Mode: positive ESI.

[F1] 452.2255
84.081/65% (C5H10N+)
123.117/20% (C9H15+)
166.159/34% (C11H20N+)
298.201/100% (C16H28NO4+ loss of C5H7NaO4)
299.204/8%
452.226/20% (precursor)
Interpretation: [M+Na]+ of C21H35NO8; best candidate, uncertain: COC(=O)CCC(=O)OCCN1C(C)(C)CC(OC(=O)CCC(=O)OC)CC1(C)C. (p = 0.52). RT = 187 s.
Candidates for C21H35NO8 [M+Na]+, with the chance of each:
COC(=O)CCC(=O)OCCN1C(C)(C)CC(OC(=O)CCC(=O)OC)CC1(C)C (0.52)
other (0.48)

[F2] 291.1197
71.049/1% (C4H7O+)
81.070/4% (C6H9+)
84.959/1%
95.085/5% (C7H11+ loss of C7H9NaO5)
99.044/1% (C5H7O2+ loss of C9H13NaO3)
109.101/8% (C8H13+ loss of C6H7NaO5)
110.105/1%
113.060/1% (C6H9O2+ loss of C8H11NaO3)
122.027/6%
123.081/1% (C8H11O+ loss of C6H9NaO4)
123.117/6% (C9H15+ loss of C5H5NaO5)
124.120/1%
127.112/10% (C8H15O+ loss of C6H5NaO4)
133.101/1% (C10H13+ loss of C4H7NaO5)
140.068/1%
149.132/1% (C11H17+ loss of C3H3NaO5)
151.111/6% (C10H15O+ loss of C4H5NaO4)
152.115/1%
169.123/3% (C10H17O2+ loss of C4H3NaO3)
191.143/1%
202.107/1%
209.154/3%
210.157/1%
227.164/10%
228.168/1%
232.926/1%
250.940/1%
291.120/100% (precursor)
Interpretation: Tentative composition C14H20NaO5+. Another ion of the same compound would help confirm this. (p = 0.51). RT = 183 s

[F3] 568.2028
174.067/4%
175.075/4%
187.075/6% (C12H11O2+)
189.091/17% (C12H13O2+)
215.071/7% (C13H11O3+)
233.081/100% (C13H13O4+)
234.086/6%
251.091/16% (C13H15O5+)
Interpretation: Ion C26H34NO13+, likely [M+NH4]+ of C26H30O13; structure open. (p = 0.79). RT = 179 s

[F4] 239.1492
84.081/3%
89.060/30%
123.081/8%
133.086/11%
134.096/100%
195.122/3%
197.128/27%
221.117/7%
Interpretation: The ion is C10H23O6+. Much of the strong signal is not assigned to this ion. RT = 187 s

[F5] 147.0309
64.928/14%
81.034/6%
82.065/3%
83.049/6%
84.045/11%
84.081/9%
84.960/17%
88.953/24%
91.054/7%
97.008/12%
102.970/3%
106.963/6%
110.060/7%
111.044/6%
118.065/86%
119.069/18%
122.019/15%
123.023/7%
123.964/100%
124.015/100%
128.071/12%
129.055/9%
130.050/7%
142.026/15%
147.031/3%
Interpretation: By mass alone: 84.045 C4H6NO+, 83.049 C5H7O+, 81.034 C5H5O+. No formula scored well. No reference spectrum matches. RT = 179 s

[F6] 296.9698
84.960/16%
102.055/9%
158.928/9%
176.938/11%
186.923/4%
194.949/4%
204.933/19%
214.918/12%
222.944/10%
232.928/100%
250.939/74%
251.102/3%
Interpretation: Likely inorganic or metal-containing ion. (p = 0.80). RT = 185 s

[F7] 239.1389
84.081/7% (C5H10N+ loss of C7H9NO3)
89.060/13%
130.086/4% (C6H12NO2+ loss of C6H7NO)
133.086/5%
134.096/100% (C9H12N+ loss of C3H7NO3)
135.100/3%
195.123/4%
197.129/30% (C10H17N2O2+ loss of C2H2O)
239.141/11% (precursor)
Interpretation: Tentative composition C12H19N2O3+. Class: Carboxylic acids and derivatives. (p = 0.72). RT = 181 s.
Candidates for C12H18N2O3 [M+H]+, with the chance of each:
CC(=O)NC(CCCCn1cccc1)C(=O)O (in silico) (0.17)
other (0.83)

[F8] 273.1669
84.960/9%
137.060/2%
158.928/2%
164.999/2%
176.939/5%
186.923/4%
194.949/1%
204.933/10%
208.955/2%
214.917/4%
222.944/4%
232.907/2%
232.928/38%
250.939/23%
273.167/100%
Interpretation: The ion is C12H26NaO5+. Another ion of the same compound would help confirm this. RT = 178 s

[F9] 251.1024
60.045/16% (C2H6NO+ loss of C10H9NO3)
70.065/4%
88.039/8% (C3H6NO2+ loss of C9H9NO2)
94.065/39% (C6H8N+ loss of C6H7NO4)
102.055/100% (C4H8NO2+ loss of C8H7NO2)
113.023/24% (C5H5O3+ loss of C7H10N2O)
116.071/5% (C5H10NO2+ loss of C7H5NO2)
120.044/3%
130.050/44% (C5H8NO3+ loss of C7H7NO)
136.076/14% (C8H10NO+ loss of C4H5NO3)
146.060/39% (C9H8NO+ loss of C3H7NO3)
158.045/13% (C6H8NO4+ loss of C6H7N)
164.071/7% (C9H10NO2+ loss of C3H5NO2)
174.055/32% (C10H8NO2+ loss of C2H7NO2)
206.081/14% (C11H12NO3+ loss of CH3NO)
223.108/4%
251.102/3% (precursor)
Interpretation: [M+H]+ of C12H14N2O4; a weak lead is methyl 4-(2-aminophenyl)-2-formamido-4-oxobutanoate, COC(=O)C(CC(=O)c1ccccc1N)NC=O or something close to it. Class: Carboxylic acids and derivatives. (p = 0.51). RT = 184 s.
Candidates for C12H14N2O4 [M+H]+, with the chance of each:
methyl 4-(2-aminophenyl)-2-formamido-4-oxobutanoate, COC(=O)C(CC(=O)c1ccccc1N)NC=O (0.34)
other (0.66)

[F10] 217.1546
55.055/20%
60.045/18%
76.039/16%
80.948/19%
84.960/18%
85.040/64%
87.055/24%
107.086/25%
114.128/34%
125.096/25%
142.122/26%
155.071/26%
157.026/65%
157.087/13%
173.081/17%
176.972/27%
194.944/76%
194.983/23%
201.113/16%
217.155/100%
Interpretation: The ion is C10H21N2O3+. This scan alone may not settle the call. RT = 181 s

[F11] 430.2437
81.070/8% (C6H9+)
84.081/6% (C5H10N+ tetrahydropyridinium (piperidine type))
99.044/5% (C5H7O2+)
102.091/7% (C5H12NO+)
115.039/11% (C5H7O3+)
123.117/27% (C9H15+)
159.065/25% (C7H11O4+)
176.092/4% (C7H14NO4+)
216.123/100% (C10H18NO4+)
217.127/5%
242.139/4% (C12H20NO4+ loss of C9H16O4)
430.244/28% (precursor)
Interpretation: [M+H]+ of C21H35NO8, probably COC(=O)CCC(=O)OCCN1C(C)(C)CC(OC(=O)CCC(=O)OC)CC1(C)C. Class: Carboxylic acids and derivatives. (p = 0.78). RT = 187 s.
Candidates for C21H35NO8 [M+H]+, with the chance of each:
COC(=O)CCC(=O)OCCN1C(C)(C)CC(OC(=O)CCC(=O)OC)CC1(C)C (0.78)
other (0.22)

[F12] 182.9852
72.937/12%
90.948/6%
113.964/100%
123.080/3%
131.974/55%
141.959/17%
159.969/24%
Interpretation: Likely inorganic or metal-containing ion. (p = 0.80). RT = 187 s

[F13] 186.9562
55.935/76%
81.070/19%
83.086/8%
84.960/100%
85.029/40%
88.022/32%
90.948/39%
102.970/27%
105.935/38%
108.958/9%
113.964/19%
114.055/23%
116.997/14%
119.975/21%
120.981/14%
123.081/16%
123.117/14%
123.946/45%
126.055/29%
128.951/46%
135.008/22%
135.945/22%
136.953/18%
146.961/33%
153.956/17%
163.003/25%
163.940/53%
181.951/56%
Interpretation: Likely inorganic or metal-containing ion. (p = 0.80). RT = 180 s

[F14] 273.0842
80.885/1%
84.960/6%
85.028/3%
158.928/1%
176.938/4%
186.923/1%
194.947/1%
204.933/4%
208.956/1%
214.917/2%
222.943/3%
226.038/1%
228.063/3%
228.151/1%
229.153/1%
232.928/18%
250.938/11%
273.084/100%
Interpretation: The ion is C12H14N2NaO4+. Another ion of the same compound would help confirm this. RT = 184 s

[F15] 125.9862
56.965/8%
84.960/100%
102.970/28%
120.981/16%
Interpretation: Reads as calcium adduct ion (CaC3H4NO2+). (p = 0.65). RT = 182 s

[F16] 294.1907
67.929/4%
78.950/4%
90.977/8%
102.092/6%
108.134/5%
108.886/4%
113.060/100% (C6H9O2+ loss of C7H19NO4)
190.123/7% (C12H16NO+ loss of CH12O5)
246.098/5%
Interpretation: Tentative composition C13H28NO6+. This scan alone may not settle the call. (p = 0.72). RT = 188 s.
Candidates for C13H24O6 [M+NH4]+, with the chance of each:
C=C(C)C(=O)OCCOCCOCCOCCOC (0.11)
other (0.89)

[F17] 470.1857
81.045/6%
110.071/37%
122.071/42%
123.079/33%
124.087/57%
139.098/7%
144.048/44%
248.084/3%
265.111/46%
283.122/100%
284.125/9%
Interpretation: By mass alone: 139.098 C6H11N4+, 122.071 C6H8N3+, 110.071 C5H8N3+, 81.045 C4H5N2+. Possible markers: 110.071 (histidine immonium). Ranked ion formulas (unconfirmed): C23H28N5O4S+ (score 0.23, explains 93%). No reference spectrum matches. RT = 186 s

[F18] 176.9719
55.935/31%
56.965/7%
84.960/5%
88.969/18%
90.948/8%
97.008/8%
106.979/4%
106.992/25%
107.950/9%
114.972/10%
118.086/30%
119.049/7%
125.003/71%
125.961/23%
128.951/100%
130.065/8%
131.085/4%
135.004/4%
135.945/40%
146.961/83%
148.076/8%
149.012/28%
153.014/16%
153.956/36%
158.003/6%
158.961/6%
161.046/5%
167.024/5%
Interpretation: Likely inorganic or metal-containing ion. (p = 0.80). RT = 180 s

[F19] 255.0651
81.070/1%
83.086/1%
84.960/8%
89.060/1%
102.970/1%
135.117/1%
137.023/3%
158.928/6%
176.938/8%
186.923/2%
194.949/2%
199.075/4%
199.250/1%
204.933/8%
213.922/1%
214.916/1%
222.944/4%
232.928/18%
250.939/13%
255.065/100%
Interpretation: Likely inorganic or metal-containing ion. (p = 0.80). RT = 187 s
